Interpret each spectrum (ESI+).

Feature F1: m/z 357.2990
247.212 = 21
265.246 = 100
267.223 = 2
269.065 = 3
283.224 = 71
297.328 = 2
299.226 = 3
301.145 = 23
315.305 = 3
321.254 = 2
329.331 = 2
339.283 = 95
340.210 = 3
Ion formula probably C21H41O4+. Retention 22.4 min.

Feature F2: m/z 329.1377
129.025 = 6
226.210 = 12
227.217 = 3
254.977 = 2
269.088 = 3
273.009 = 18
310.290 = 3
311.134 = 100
Ion formula probably C19H21O5+. This scan alone may not settle the call. Much of the strong signal is not assigned to this ion. Retention 22.5 min.

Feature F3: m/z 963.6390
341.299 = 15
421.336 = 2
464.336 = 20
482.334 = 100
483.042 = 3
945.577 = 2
Ion formula C46H97N2O14P2+; adduct and structure open. This scan alone may not settle the call. (p = 0.92). Retention 22.0 min.

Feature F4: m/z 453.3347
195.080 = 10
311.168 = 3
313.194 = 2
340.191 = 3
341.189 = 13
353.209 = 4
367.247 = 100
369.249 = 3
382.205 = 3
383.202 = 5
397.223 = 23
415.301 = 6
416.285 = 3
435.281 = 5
Ion formula probably C30H45O3+. This scan alone may not settle the call. Much of the strong signal is not assigned to this ion. Retention 23.1 min.

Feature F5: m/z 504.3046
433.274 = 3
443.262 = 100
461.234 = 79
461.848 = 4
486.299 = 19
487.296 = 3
Ion formula probably C23H48NNaO7P+. This scan alone may not settle the call. Much of the strong signal is not assigned to this ion. Retention 21.9 min.

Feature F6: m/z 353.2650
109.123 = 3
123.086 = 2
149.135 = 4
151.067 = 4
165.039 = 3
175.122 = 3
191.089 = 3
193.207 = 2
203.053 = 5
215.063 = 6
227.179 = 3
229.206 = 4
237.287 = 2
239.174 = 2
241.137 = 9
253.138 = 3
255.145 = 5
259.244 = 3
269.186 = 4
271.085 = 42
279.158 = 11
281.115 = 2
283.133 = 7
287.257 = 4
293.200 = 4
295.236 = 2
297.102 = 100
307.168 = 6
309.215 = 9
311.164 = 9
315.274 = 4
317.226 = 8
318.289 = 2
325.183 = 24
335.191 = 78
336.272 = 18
Ion formula probably C19H38NaO4+. This ion alone may not settle the call. Much of the strong signal is not assigned to this ion. Retention 22.2 min.

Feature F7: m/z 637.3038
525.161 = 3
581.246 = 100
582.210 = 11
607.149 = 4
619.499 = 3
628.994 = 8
Neutral losses: C4H8 to 581.246. Tentative formulas, best first: C29H49O15+ 0.08. Retention 22.9 min.

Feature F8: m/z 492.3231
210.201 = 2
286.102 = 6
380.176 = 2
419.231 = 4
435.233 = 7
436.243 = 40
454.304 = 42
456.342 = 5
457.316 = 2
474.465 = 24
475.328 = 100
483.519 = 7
Ion formula probably C28H47NO4P+. This ion alone may not settle the call. Much of the strong signal is not assigned to this ion. Retention 22.7 min.

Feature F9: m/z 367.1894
255.104 = 2
311.149 = 10
325.180 = 100 <C21H25O3+>
339.225 = 3
349.230 = 26
Ion formula probably C23H27O4+. This scan alone may not settle the call. (p = 0.77). Retention 22.6 min.

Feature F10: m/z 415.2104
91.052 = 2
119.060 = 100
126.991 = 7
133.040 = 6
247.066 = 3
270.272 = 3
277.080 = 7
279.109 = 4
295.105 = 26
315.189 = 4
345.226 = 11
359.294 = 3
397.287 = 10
Ion formula probably C24H31O6+. This scan alone may not settle the call. Much of the strong signal is not assigned to this ion. Retention 22.6 min.

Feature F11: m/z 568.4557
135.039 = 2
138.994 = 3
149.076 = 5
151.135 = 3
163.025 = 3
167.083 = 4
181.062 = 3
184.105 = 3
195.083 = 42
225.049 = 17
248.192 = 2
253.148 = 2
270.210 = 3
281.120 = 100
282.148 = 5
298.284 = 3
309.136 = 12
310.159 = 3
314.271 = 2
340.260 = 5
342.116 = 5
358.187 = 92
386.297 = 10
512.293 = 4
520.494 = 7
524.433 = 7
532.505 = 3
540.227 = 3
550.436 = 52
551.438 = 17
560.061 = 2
Ion formula probably C33H62NO6+. This scan alone may not settle the call. Retention 22.0 min.

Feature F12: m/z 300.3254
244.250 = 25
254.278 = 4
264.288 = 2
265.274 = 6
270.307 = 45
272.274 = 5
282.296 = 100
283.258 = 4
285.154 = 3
Ion formula probably C19H42NO+. This scan alone may not settle the call. Much of the strong signal is not assigned to this ion. Retention 22.1 min.

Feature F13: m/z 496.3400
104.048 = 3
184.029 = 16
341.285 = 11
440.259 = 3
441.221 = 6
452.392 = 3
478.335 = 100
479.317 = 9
Ion formula C24H51NO7P+; adduct and structure open. This scan alone may not settle the call. Retention 22.4 min.

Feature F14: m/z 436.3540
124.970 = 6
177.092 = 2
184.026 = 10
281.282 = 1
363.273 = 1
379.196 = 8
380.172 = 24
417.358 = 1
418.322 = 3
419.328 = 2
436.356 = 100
Ion formula probably C23H51NO4P+. This scan alone may not settle the call. Retention 22.0 min.

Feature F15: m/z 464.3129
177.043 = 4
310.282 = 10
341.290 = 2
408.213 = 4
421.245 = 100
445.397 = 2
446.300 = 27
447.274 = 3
Ion formula probably C23H47NO6P+. This scan alone may not settle the call. Much of the strong signal is not assigned to this ion. Retention 22.0 min.

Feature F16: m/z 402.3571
159.055 = 3
270.243 = 100 <C16H32NO2+>
283.243 = 15
288.239 = 4
346.209 = 2
347.114 = 3
384.268 = 6
Ion formula probably C23H48NO4+. This scan alone may not settle the call. (p = 0.71). Retention 23.0 min.

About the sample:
Organism: Homo sapiens
Mass spectrometer: LTQ Orbitrap Velos
Preparation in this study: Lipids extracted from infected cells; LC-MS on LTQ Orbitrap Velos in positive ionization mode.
Material: cells
Strain: 2B4
Treatment: mock infection
Method: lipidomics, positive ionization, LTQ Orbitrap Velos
Dose: MOI 5
Time: 60 h post-infection
Project: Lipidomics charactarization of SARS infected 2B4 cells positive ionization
